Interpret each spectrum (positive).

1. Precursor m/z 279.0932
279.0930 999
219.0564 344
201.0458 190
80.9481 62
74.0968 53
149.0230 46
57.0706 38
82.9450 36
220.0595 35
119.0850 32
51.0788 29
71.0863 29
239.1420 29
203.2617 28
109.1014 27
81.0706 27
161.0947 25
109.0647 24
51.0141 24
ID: Ion formula probably C18H16OP+. Observed at 6.2 min.

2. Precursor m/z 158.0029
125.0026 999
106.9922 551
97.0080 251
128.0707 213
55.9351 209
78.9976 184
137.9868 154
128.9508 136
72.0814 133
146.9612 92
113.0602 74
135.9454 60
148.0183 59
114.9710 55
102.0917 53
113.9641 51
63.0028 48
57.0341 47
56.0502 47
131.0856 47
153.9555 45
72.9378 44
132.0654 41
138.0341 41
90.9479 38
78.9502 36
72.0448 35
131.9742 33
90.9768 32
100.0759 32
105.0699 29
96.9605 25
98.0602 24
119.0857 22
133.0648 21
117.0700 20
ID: Not annotated. Observed at 6.3 min.

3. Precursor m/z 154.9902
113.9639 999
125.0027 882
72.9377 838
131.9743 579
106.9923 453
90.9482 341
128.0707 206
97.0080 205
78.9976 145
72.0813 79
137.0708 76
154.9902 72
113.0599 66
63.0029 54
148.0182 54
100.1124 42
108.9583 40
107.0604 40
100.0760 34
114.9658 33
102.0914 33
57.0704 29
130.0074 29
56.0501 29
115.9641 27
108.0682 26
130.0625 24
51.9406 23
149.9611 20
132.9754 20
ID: Likely iron adduct ion: FeC4H7N2O+. Observed at 6.3 min.

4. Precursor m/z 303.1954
113.0600 999 C6H9O2+
257.1896 498 C18H25O+ (CH2O2 lost)
303.1942 173 C19H27O3+ precursor
95.0857 157 C7H11+
81.0701 154 C6H9+
85.0650 149 C5H9O+
90.9768 135
109.1011 129 C8H13+
239.1791 120 C18H23+ (CH2O2 + H2O lost)
107.0855 119 C8H11+
74.0966 111
133.1007 106
121.1007 98
149.0953 97 C10H13O+
147.1167 92 C11H15+
105.0703 84 C8H9+
197.1314 83
189.1262 82
285.1840 80
145.1002 79
258.1922 78
243.1731 78
123.0802 77 C8H11O+
69.0702 77 C5H9+
69.0340 75 C4H5O+
123.1171 75 C9H15+
93.0704 75 C7H9+
161.0964 73 C11H13O+
267.1725 71
119.0850 70 C9H11+
135.1169 69
125.0593 68 C7H9O2+
201.1270 67 C14H17O+
173.1320 65 C13H17+
157.1003 63
215.1422 62
ID: Likely formula C19H26O3 ([M+H]+, ion C19H27O3+). Observed at 6.3 min.
Candidates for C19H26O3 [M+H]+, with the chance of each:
- formestane, CC12CCC3C(CCC4=C(O)C(=O)CCC43C)C1CCC2=O: 0.46
- CC1CCC2(C)C(=O)C=CCC2C1(C)CCC1=CC(=O)OC1: 0.07
- CC1=CCC(C)C2=C(C)C(C)(OC2=O)C(C)(C)C=C(C)C1=O: 0.05
- none of these: 0.42

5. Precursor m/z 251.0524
234.0496 999 C10H11NaO5+•
235.0530 183
251.0525 153 C10H12NaO6+ precursor
197.1329 115
81.0705 62 C6H9+
211.1483 60
236.0439 46
191.1797 40
169.1009 39
95.0861 37
93.0703 37
219.2757 30
183.1170 29
155.0853 26
209.1322 26
171.1166 26
109.1014 25
119.0855 24
57.0705 23
145.1008 23
59.0498 21
ID: Ion formula probably C10H12NaO6+. Observed at 6.5 min.

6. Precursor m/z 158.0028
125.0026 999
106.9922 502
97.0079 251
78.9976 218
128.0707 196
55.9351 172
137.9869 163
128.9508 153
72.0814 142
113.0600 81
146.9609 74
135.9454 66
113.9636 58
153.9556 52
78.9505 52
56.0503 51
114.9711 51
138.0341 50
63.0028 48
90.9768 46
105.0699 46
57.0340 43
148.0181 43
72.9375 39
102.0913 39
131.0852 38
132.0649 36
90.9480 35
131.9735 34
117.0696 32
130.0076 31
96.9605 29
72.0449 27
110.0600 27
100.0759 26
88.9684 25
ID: No annotation. Observed at 6.6 min.

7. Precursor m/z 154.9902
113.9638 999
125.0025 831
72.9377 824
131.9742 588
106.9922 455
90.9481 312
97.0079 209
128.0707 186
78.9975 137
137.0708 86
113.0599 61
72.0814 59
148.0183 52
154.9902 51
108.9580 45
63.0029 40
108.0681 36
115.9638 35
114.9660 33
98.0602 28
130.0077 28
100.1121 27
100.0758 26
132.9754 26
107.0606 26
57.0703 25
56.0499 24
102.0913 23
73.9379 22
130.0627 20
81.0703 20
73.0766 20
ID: Likely iron adduct ion: FeC4H7N2O+. Observed at 6.7 min.

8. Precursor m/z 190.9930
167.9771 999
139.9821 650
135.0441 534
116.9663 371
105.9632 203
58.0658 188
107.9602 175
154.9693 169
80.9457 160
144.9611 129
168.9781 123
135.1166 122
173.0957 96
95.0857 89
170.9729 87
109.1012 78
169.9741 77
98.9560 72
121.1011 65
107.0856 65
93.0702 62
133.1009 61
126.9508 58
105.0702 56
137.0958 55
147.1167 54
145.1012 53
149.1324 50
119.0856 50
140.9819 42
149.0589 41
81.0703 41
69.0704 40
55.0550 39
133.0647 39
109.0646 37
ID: Likely inorganic or metal-containing ion. Observed at 6.7 min.

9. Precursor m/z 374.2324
74.0971 999 C4H12N+
251.1801 313 C19H23+
269.1902 189 C19H25O+
286.2160 184 C19H28NO+ (C3H4O3 lost)
220.2361 168
314.2119 165 C20H28NO2+ (C2H4O2 lost)
310.2171 150 C21H28NO+ (CH2O2 + H2O lost)
253.1932 150
60.0451 146 C2H6NO+
195.1167 134 C15H15+
271.2060 127 C19H27O+
133.1019 119
107.0859 116 C8H11+
145.1013 116 C11H13+
81.0702 108 C6H9+
57.0705 108 C4H9+
241.1942 107
297.1842 107 C20H25O2+ (C2H7NO2 lost)
159.1167 90 C12H15+
220.2121 90
105.0698 86 C8H9+
268.2065 81 C19H26N+
149.0968 75 C10H13O+
109.1015 75 C8H13+
93.0700 73 C7H9+
157.1021 73 C12H13+
119.0859 69 C9H11+
95.0858 69 C7H11+
171.1161 68 C13H15+
155.0850 64 C12H11+
135.0805 64 C9H11O+
185.1330 62 C14H17+
75.1001 60
189.1267 57 C13H17O+
223.1495 56
121.1010 56
ID: Composition C22H32NO4+; not identified further. A better scan would help confirm this. Observed at 6.7 min.

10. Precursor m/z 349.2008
175.1118 999 C12H15O+
74.0970 798
107.0858 435 C8H11+
95.0858 432 C7H11+
81.0707 334 C6H9+
109.1014 309 C8H13+
227.1428 282 C16H19O+
167.1062 254 C10H15O2+
93.0702 254 C7H9+
147.1167 251 C11H15+
291.1585 248 C17H23O4+ (C3H6O lost)
121.1014 234
105.0701 207 C8H9+
121.0647 197 C8H9O+
163.0750 195 C10H11O2+
135.0801 195 C9H11O+
119.0855 193 C9H11+
285.1838 181
133.1013 181
171.1166 178 C13H15+
137.0599 173 C8H9O2+
185.1326 165 C14H17+
145.1011 161 C11H13+
143.0852 161 C11H11+
187.1122 158 C13H15O+
159.1164 157 C12H15+
135.1169 155
287.2003 152 C19H27O2+ (CH2O3 lost)
85.0651 150 C5H9O+
303.1956 150 C19H27O3+ (CH2O2 lost)
157.1014 149 C12H13+
161.0961 149 C11H13O+
199.1481 145 C15H19+
147.0802 140 C10H11O+
149.0960 139 C10H13O+
189.0911 135 C12H13O2+
ID: Likely formula C20H28O5 ([M+H]+, ion C20H29O5+). Observed at 6.7 min.

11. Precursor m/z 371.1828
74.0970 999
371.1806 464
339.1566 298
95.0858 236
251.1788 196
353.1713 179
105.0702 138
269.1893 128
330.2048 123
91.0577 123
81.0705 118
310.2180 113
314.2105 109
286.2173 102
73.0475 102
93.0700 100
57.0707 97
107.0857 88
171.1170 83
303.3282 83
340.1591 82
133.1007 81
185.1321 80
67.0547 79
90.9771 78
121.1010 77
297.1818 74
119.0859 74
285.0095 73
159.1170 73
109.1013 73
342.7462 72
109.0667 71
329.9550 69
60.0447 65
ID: Ion formula probably C20H28NaO5+. Observed at 6.7 min.

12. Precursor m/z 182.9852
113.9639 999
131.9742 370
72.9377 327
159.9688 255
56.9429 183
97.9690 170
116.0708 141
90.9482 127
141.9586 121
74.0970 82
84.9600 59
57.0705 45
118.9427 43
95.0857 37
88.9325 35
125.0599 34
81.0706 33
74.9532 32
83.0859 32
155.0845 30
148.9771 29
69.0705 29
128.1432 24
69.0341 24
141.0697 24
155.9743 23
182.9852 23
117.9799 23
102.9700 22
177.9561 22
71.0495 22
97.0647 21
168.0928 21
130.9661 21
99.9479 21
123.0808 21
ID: Likely inorganic or metal-containing ion. Observed at 6.8 min.

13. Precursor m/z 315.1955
315.1953 999 C20H27O3+ precursor
74.0971 385
187.1117 372 C13H15O+
149.0964 354 C10H13O+
161.0961 352 C11H13O+
269.1898 331 C19H25O+ (CH2O2 lost)
147.0806 322 C10H11O+
109.1014 202 C8H13+
271.2057 196 C19H27O+ (CO2 lost)
95.0857 193 C7H11+
81.0703 170 C6H9+
131.0860 154 C10H11+
213.1271 137 C15H17O+
147.1161 135 C11H15+
107.0857 133 C8H11+
123.1171 128 C9H15+
121.1012 126
256.2626 122
173.0966 121 C12H13O+
133.1009 119
159.1173 117 C12H15+
119.0860 114 C9H11+
253.1957 110 C19H25+ (CH2O3 lost)
93.0704 110 C7H9+
303.3353 109
199.1482 107 C15H19+
171.1161 106 C13H15+
69.0704 103 C5H9+
185.1324 102 C14H17+
67.0549 100 C5H7+
199.1132 98
299.1993 98
145.1005 97 C11H13+
211.1483 97 C16H19+
183.1172 97 C14H15+
149.0595 96 C9H9O2+
ID: Composition C20H27O3+; not identified further. Observed at 6.9 min.
Candidates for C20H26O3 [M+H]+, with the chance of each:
- 12-Oxograndiflorenic acid, C=C1CC23CCC4C(C)(C(=O)O)CCCC4(C)C2=CC(=O)C1C3: 0.06
- CC(C)c1ccc2c(c1)C(=O)CC1C(C)(C(=O)O)CCCC21C: 0.05
- C=CC1(C)C=C2CCC3C(C)(C(=O)O)CCCC3(C)C2=CC1=O (in silico): 0.05
- none of these: 0.84

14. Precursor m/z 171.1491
89.0714 999 C3H9N2O+ (C6H10 lost)
72.0450 981 C3H6NO+ (C6H13N lost)
171.1492 772 C9H19N2O+ precursor
57.0342 491 C3H5O+
149.9404 309
146.0812 305
132.0809 281
83.0860 267 C6H11+ (C3H8N2O lost)
150.0141 192
122.0196 155
90.9038 143
131.9296 138
131.0856 121
148.9783 115
55.0549 102 C4H7+
132.0655 74
159.1038 63
118.0651 61
97.0077 58
158.0955 56
87.0445 54
105.0549 51
99.0033 49
145.0886 47
100.1122 46 C6H14N+ (C3H5NO lost)
86.0604 44 C4H8NO+ (C5H11N lost)
57.0704 42 C4H9+
88.9531 41
130.9662 41
148.0179 41
128.0705 40
56.0501 40 C3H6N+
72.0813 36
90.0743 36
89.9404 33
68.0502 32
ID: Likely formula C9H18N2O ([M+H]+, ion C9H19N2O+). Observed at 6.9 min.

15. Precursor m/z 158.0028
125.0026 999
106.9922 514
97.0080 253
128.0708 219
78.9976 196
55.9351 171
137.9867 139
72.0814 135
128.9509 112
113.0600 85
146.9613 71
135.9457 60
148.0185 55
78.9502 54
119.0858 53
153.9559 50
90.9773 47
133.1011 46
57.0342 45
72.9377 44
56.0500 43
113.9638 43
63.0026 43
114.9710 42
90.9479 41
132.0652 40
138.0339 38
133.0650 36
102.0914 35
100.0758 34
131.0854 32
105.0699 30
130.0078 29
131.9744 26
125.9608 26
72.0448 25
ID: No annotation. Observed at 7.0 min.

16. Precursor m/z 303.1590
161.0598 999 C10H9O2+
95.0860 252 C7H11+
187.0750 236 C12H11O2+
107.0858 230 C8H11+
81.0704 185 C6H9+
243.1375 167 C16H19O2+ (C2H4O2 lost)
93.0704 156 C7H9+
121.1012 152
245.2259 144
109.1013 122 C8H13+
90.9772 119
119.0854 118 C9H11+
123.1170 112 C9H15+
69.0705 109 C5H9+
147.1168 106 C11H15+
162.0631 105
135.1171 105
149.1322 104 C11H17+
159.1169 103 C12H15+
173.0593 96 C11H9O2+
133.1011 94
135.0799 82 C9H11O+
303.1587 80 C18H23O4+ precursor
149.0970 78 C10H13O+
85.0653 78 C5H9O+
143.0860 76 C11H11+
74.0970 68
83.0495 64 C5H7O+
147.0796 62
225.1276 62 C16H17O+ (C2H6O3 lost)
173.1323 61 C13H17+
137.0960 61 C9H13O+
145.1014 60 C11H13+
175.1485 60 C13H19+
151.1115 58 C10H15O+
137.1329 57 C10H17+
ID: Likely formula C18H22O4 ([M+H]+, ion C18H23O4+). Observed at 7.0 min.
Candidates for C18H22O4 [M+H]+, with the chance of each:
- COC(=O)C1(C)CCCC2(C)c3cc(O)c(O)cc3C=CC12: 0.10
- COc1ccc2c(c1)C(=O)CC1C(C)(OC=O)CCCC21C: 0.09
- COC(=O)C1(C)CCCC2(C)c3ccc(O)cc3C(=O)CC12: 0.07
- COc1ccc2c(c1)C1(C)CCCC(C)(C(=O)O)C1CC2=O: 0.05
- COC(=O)C1(C)CCCC2(C)c3cc(O)ccc3C(=O)CC12 (in silico): 0.04
- none of these: 0.65

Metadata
Source given for the study: environmental samples
Instrument: Q Exactive HF
Preparation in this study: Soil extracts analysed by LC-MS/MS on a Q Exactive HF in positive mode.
Material: forest soil
Setting: forest
Method: positive mode LC-MS/MS, Q Exactive HF
Dataset: Tuebingen Forest Soil Meta-Metabolome
Repository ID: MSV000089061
